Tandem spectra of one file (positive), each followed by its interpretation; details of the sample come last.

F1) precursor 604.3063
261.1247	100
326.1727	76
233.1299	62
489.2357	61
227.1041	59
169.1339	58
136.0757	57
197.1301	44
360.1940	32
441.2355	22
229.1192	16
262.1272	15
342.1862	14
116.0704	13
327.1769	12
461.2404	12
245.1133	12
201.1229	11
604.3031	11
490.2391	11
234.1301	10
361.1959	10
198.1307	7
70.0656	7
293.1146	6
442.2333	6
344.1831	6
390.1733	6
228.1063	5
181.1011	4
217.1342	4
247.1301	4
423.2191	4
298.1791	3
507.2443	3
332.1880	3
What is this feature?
Likely beta-casochemotide-1, CC(C)C(NC(=O)C1CCCN1C(=O)C(N)Cc1ccc(O)cc1)C(=O)NC(CCC(=O)O)C(=O)N1CCCC1C(=O)O or a close isomer (C29H41N5O9, [M+H]+). Class: Polypeptides. RT = 2.3 min.
Annotated peaks: 70.0656: C4H8N+ | 116.0704: C5H10NO2+ | 136.0757: C8H10NO+ | 169.1339: C9H17N2O+ | 181.1011: C14H13+ | 201.1229: C9H17N2O3+ | 229.1192: C10H17N2O4+ | 234.1301: C17H16N+ | 245.1133: C10H17N2O5+ | 342.1862: C12H28N3O8+ | 489.2357: C24H33N4O7+ | 604.3031: precursor
Structure candidates for C29H41N5O9 [M+H]+, most likely first: beta-casochemotide-1, CC(C)C(NC(=O)C1CCCN1C(=O)C(N)Cc1ccc(O)cc1)C(=O)NC(CCC(=O)O)C(=O)N1CCCC1C(=O)O, p=0.74 | none of these, p=0.26

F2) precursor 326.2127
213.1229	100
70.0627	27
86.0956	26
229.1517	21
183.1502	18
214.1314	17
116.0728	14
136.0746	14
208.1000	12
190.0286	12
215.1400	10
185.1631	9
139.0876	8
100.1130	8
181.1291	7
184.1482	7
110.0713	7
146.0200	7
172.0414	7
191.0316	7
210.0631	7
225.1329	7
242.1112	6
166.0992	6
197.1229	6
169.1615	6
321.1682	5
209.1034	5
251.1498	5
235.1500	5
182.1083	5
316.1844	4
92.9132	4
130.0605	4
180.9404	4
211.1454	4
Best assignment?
Tentative composition C21H28NO2+. Much of the strong signal is not assigned to this ion. RT = 2.1 min

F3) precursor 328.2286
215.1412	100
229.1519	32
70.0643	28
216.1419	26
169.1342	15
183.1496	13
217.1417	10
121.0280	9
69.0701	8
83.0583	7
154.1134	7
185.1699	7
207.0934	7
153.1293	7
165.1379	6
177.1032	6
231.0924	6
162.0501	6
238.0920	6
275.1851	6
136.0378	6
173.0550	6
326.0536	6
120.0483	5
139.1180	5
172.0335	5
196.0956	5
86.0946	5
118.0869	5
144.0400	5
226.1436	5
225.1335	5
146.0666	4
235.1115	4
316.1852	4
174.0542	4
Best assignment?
Tentative composition C21H30NO2+. The call may need more than this one scan. RT = 2.3 min.
Annotated peaks: 69.0701: C5H9+ | 70.0643: C4H8N+ | 86.0946: C5H12N+ | 118.0869: C5H12NO2+ | 121.0280: C7H5O2+ | 136.0378: C7H6NO2+ | 174.0542: C10H8NO2+ | 215.1412: C15H19O+
Structure candidates for C21H29NO2 [M+H]+, most likely first: 1-hydroxy-3-methyl-2-[(E)-undec-2-enyl]quinolin-4-one, CCCCCCCCC=CCc1c(C)c(=O)c2ccccc2n1O, p=0.06 | CCCCCCC=CCCCCc1cc(O)c2ccccc2[n+]1[O-] (in silico), p=0.06 | none of these, p=0.88

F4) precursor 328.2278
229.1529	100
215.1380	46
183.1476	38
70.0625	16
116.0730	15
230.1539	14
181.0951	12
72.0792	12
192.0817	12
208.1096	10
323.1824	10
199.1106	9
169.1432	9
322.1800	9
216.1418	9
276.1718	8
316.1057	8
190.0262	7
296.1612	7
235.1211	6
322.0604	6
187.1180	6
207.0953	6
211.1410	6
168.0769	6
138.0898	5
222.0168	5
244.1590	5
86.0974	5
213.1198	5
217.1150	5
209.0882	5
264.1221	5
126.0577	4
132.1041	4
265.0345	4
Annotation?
Tentative composition C16H30N3O4+. A better scan would help confirm this. RT = 2.2 min.
Annotated peaks: 72.0792: C4H10N+ | 86.0974: C5H12N+ | 138.0898: C8H12NO+ | 168.0769: C7H10N3O2+ | 181.0951: C9H13N2O2+ | 183.1476: C10H19N2O+ | 199.1106: C14H15O+ | 215.1380: C10H19N2O3+ | 229.1529: C11H21N2O3+ (loss of C5H9NO) | 276.1718: C15H22N3O2+ (loss of CH8O2)
Structure candidates for C16H29N3O4 [M+H]+, most likely first: Ile-Pro-Val, CCC(C)C(N)C(=O)N1CCCC1C(=O)NC(C(=O)O)C(C)C, p=0.11 | CCC(C)C(NC(=O)C1CCCN1C(=O)C(N)C(C)C)C(=O)O, p=0.06 | Diprotin B, CC(C)CC(NC(=O)C1CCCN1C(=O)C(N)C(C)C)C(=O)O, p=0.03 | Leu-Pro-Val, CC(C)CC(N)C(=O)N1CCCC1C(=O)NC(C(=O)O)C(C)C, p=0.03 | none of these, p=0.77

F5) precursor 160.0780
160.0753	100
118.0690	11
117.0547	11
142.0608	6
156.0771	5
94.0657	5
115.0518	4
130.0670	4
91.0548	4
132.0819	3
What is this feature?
Tentative composition C10H10NO+. A better scan would help confirm this. RT = 2.1 min

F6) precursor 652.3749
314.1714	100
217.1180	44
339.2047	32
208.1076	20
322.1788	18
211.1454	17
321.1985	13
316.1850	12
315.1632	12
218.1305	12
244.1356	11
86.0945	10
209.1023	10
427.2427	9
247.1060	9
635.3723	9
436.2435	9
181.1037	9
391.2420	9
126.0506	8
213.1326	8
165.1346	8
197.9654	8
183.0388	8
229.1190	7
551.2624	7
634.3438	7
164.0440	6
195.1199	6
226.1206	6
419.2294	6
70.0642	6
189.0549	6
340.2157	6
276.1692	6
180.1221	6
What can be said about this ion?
Tentative composition C30H50N7O9+. A better scan would help confirm this. RT = 2.2 min.
Annotated peaks: 70.0642: C4H8N+ | 86.0945: C5H12N+ | 165.1346: C5H17N4O2+ | 183.0388: C7H7N2O4+ | 189.0549: C11H9O3+ | 208.1076: C10H14N3O2+ | 211.1454: C11H19N2O2+

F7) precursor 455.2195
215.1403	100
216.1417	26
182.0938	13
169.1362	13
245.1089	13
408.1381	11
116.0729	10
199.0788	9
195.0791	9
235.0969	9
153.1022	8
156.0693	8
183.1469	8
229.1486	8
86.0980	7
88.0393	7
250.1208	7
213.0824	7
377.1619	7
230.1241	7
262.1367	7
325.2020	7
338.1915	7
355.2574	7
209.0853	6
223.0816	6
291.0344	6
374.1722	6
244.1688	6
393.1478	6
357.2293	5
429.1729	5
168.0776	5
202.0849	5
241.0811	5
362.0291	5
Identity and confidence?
Tentative composition C20H31N4O8+. A better scan would help confirm this. RT = 2.0 min.
Annotated peaks: 86.0980: C5H12N+ | 88.0393: C3H6NO2+ | 153.1022: C8H13N2O+ | 168.0776: C7H10N3O2+ | 213.0824: C4H13N4O6+ | 215.1403: C10H19N2O3+ | 241.0811: C10H13N2O5+ | 244.1688: C16H22NO+ | 374.1722: C19H24N3O5+ (loss of CH7NO3)
Structure candidates for C20H30N4O8 [M+H]+, most likely first: CC(C)C(NC(=O)C1CCCN1C(=O)C(CCC(=O)O)NC(=O)C1CCC(=O)N1)C(=O)O (in silico), p=0.14 | none of these, p=0.86

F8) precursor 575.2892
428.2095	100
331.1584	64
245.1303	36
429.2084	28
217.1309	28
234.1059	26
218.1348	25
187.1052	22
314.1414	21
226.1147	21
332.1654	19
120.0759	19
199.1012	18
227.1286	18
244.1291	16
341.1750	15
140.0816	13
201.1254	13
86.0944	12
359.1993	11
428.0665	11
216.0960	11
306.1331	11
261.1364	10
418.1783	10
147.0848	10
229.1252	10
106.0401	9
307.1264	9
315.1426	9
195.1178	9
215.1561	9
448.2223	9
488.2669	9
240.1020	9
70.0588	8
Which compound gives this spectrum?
Tentatively NC(=O)CCC(NC(=O)C1CCCN1C(=O)C1CCCN1C(=O)C(N)Cc1ccccc1)C(=O)NC(CO)C(=O)O or a related isomer (C27H38N6O8, [M+H]+). Class: Polypeptides. A better scan would help confirm this. RT = 2.0 min.
Annotated peaks: 106.0401: C5H4N3+ | 120.0759: C3H10N3O2+ | 140.0816: C6H10N3O+ | 215.1561: C14H19N2+ | 226.1147: C5H16N5O5+ | 234.1059: C8H16N3O5+ | 240.1020: C15H14NO2+ | 244.1291: C10H18N3O4+ | 332.1654: C22H22NO2+ | 418.1783: C24H24N3O4+
Structure candidates for C27H38N6O8 [M+H]+, most likely first: NC(=O)CCC(NC(=O)C1CCCN1C(=O)C1CCCN1C(=O)C(N)Cc1ccccc1)C(=O)NC(CO)C(=O)O, p=0.67 | none of these, p=0.33

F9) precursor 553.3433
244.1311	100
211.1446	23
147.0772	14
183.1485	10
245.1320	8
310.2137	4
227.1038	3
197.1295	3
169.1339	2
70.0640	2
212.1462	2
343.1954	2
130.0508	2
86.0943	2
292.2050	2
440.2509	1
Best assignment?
Tentatively CC(C)CC(N)C(=O)N1CCCC1C(=O)NC(C(=O)N1CCCC1C(=O)NC(CCC(N)=O)C(=O)O)C(C)C or a related isomer (C26H44N6O7, [M+H]+). RT = 2.3 min.
Annotated peaks: 147.0772: C5H11N2O3+ | 183.1485: C10H19N2O+ | 211.1446: C11H19N2O2+
Structure candidates for C26H44N6O7 [M+H]+, most likely first: CC(C)CC(N)C(=O)N1CCCC1C(=O)NC(C(=O)N1CCCC1C(=O)NC(CCC(N)=O)C(=O)O)C(C)C, p=0.54 | CCC(C)C(N)C(=O)N1CCCC1C(=O)NC(C(=O)N1CCCC1C(=O)NC(CCC(N)=O)C(=O)O)C(C)C (in silico), p=0.07 | none of these, p=0.39

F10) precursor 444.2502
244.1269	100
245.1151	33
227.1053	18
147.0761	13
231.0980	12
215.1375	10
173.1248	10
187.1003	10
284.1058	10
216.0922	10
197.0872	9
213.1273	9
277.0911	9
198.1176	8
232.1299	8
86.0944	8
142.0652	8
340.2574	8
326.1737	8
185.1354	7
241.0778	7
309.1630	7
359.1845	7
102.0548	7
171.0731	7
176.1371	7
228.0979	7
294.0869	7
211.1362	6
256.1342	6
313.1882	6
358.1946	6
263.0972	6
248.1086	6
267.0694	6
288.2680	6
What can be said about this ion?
Ion C19H34N5O7+, likely [M+H]+ of C19H33N5O7; structure open. A better scan would help confirm this. RT = 2.0 min.
Annotated peaks: 102.0548: C4H8NO2+ | 142.0652: C10H8N+ | 147.0761: C5H11N2O3+ | 197.0872: C4H13N4O5+ | 213.1273: C15H17O+ | 228.0979: C9H14N3O4+ | 231.0980: C9H15N2O5+ | 232.1299: C9H18N3O4+ | 245.1151: C10H17N2O5+ | 256.1342: C16H18NO2+ | 263.0972: C8H15N4O6+ | 309.1630: C12H25N2O7+ | 313.1882: C14H25N4O4+ | 358.1946: C16H28N3O6+ (loss of C3H6N2O)

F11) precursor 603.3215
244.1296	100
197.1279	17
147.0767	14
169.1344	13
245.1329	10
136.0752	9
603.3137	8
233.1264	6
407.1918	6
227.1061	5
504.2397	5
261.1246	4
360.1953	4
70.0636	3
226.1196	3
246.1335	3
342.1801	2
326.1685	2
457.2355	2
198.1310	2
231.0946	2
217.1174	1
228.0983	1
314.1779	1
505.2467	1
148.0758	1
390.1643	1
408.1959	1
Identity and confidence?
Likely CC(C)C(N)C(=O)N1CCCC1C(=O)NC(Cc1ccc(O)cc1)C(=O)N1CCCC1C(=O)NC(CCC(N)=O)C(=O)O or a close isomer (C29H42N6O8, [M+H]+). Class: Polypeptides. RT = 2.1 min.
Annotated peaks: 136.0752: C8H10NO+ | 147.0767: C5H11N2O3+ | 169.1344: C9H17N2O+ | 197.1279: C10H17N2O2+ | 244.1296: C10H18N3O4+ | 603.3137: precursor
Structure candidates for C29H42N6O8 [M+H]+, most likely first: CC(C)C(N)C(=O)N1CCCC1C(=O)NC(Cc1ccc(O)cc1)C(=O)N1CCCC1C(=O)NC(CCC(N)=O)C(=O)O, p=0.78 | none of these, p=0.22

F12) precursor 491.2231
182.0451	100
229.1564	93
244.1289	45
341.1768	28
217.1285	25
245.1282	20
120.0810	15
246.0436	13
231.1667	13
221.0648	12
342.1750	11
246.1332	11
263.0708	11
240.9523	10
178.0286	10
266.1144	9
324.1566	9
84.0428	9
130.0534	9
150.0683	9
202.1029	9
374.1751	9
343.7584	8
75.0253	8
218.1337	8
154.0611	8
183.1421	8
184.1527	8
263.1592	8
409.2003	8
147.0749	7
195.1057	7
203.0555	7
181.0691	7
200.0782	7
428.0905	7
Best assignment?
Ion C20H35N4O8S+, likely [M+H]+ of C20H34N4O8S; structure open. A better scan would help confirm this. RT = 2.0 min.
Annotated peaks: 75.0253: C3H7S+ | 120.0810: C8H10N+ | 147.0749: C5H11N2O3+ | 150.0683: C4H12N3OS+ | 154.0611: C6H8N3O2+ | 182.0451: C8H8NO4+ | 195.1057: C8H19O3S+ | 200.0782: C5H14NO7+ | 217.1285: C8H17N4O3+ | 244.1289: C10H18N3O4+ | 245.1282: C14H17N2O2+ | 246.0436: C9H12NO5S+ | 342.1750: C17H28NO4S+

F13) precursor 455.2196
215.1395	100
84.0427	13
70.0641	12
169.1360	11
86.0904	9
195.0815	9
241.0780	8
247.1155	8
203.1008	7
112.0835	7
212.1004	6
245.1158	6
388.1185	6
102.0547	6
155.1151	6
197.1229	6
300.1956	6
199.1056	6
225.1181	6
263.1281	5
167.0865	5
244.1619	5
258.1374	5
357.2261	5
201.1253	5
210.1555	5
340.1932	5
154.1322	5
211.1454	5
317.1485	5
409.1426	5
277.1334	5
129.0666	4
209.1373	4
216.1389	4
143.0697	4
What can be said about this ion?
Tentative composition C20H31N4O8+. A better scan would help confirm this. RT = 2.1 min.
Annotated peaks: 70.0641: C4H8N+ | 102.0547: C4H8NO2+ | 129.0666: C5H9N2O2+ | 143.0697: C7H11O3+ | 154.1322: C8H16N3+ | 167.0865: C13H11+ | 195.0815: C14H11O+ | 197.1229: C5H17N4O4+ | 203.1008: C8H15N2O4+ | 211.1454: C11H19N2O2+ | 215.1395: C10H19N2O3+ | 216.1389: C14H18NO+ | 225.1181: C6H17N4O5+ | 247.1155: C11H19O6+ | 263.1281: C15H19O4+ | 277.1334: C18H17N2O+ | 300.1956: C19H26NO2+
Structure candidates for C20H30N4O8 [M+H]+, most likely first: CC(C)C(NC(=O)C1CCCN1C(=O)C(CCC(=O)O)NC(=O)C1CCC(=O)N1)C(=O)O (in silico), p=0.14 | none of these, p=0.86

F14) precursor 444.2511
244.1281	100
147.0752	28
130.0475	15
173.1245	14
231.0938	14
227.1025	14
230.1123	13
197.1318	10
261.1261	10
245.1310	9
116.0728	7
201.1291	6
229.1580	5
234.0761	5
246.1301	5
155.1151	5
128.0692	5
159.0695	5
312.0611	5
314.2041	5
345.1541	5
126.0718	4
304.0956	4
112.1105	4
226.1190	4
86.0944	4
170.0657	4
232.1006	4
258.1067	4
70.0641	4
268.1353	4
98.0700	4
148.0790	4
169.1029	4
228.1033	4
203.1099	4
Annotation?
Ion C19H34N5O7+, likely [M+H]+ of C19H33N5O7; structure open. A better scan would help confirm this. RT = 2.0 min.
Annotated peaks: 70.0641: C4H8N+ | 112.1105: C7H14N+ | 197.1318: C15H17+ | 201.1291: C14H17O+ | 226.1190: C10H16N3O3+ | 227.1025: C10H15N2O4+ | 229.1580: C16H21O+ | 230.1123: C9H16N3O4+ | 244.1281: C10H18N3O4+ | 268.1353: C17H18NO2+ | 345.1541: C17H21N4O4+ (loss of C2H13NO3)
Structure candidates for C19H33N5O7 [M+H]+, most likely first: CC(C)C(NC(=O)C(N)C(C)O)C(=O)N1CCCC1C(=O)NC(CCC(N)=O)C(=O)O (in silico), p=0.06 | CCC(C)C(NC(=O)C(N)CO)C(=O)N1CCCC1C(=O)NC(CCC(N)=O)C(=O)O (in silico), p=0.04 | none of these, p=0.90

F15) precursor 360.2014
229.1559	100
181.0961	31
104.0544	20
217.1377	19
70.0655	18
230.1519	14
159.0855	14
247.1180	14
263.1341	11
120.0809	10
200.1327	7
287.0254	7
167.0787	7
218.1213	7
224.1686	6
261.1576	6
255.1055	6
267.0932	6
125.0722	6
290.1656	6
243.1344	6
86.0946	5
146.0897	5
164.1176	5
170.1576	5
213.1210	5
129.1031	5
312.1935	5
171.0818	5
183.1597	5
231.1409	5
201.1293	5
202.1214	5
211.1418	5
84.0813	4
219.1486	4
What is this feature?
Tentative composition C13H26N7O5+. The call may need more than this one scan. RT = 2.3 min.
Annotated peaks: 70.0655: C4H8N+ | 84.0813: C5H10N+ | 86.0946: C5H12N+ | 120.0809: C8H10N+ | 125.0722: C6H9N2O+ | 129.1031: C6H13N2O+ | 164.1176: C9H14N3+ | 181.0961: C9H13N2O2+ | 183.1597: C9H19N4+ | 230.1519: C10H20N3O3+ | 247.1180: C12H15N4O2+ | 261.1576: C10H21N4O4+ (loss of C3H5N3O) | 263.1341: C9H19N4O5+ (loss of C4H7N3)

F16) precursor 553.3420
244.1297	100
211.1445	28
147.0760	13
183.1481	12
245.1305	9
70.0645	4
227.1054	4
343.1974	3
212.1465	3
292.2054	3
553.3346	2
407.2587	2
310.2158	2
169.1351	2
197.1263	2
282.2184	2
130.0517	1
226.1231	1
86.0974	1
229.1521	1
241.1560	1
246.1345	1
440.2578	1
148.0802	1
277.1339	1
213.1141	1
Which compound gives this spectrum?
Tentatively CC(C)CC(N)C(=O)N1CCCC1C(=O)NC(C(=O)N1CCCC1C(=O)NC(CCC(N)=O)C(=O)O)C(C)C or a related isomer (C26H44N6O7, [M+H]+). RT = 2.2 min.
Annotated peaks: 147.0760: C5H11N2O3+ | 183.1481: C10H19N2O+ | 211.1445: C11H19N2O2+ | 244.1297: C10H18N3O4+ | 553.3346: precursor
Structure candidates for C26H44N6O7 [M+H]+, most likely first: CC(C)CC(N)C(=O)N1CCCC1C(=O)NC(C(=O)N1CCCC1C(=O)NC(CCC(N)=O)C(=O)O)C(C)C, p=0.54 | CCC(C)C(N)C(=O)N1CCCC1C(=O)NC(C(=O)N1CCCC1C(=O)NC(CCC(N)=O)C(=O)O)C(C)C (in silico), p=0.07 | none of these, p=0.39

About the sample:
Organism: Pseudomonas aeruginosa
Mass spectrometer: microTOF LC
Study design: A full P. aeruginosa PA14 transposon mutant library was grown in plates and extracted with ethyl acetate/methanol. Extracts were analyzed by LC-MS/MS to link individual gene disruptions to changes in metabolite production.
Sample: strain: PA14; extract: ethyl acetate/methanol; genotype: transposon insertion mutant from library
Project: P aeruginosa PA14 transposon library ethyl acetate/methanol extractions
Tags: proteomics
MassIVE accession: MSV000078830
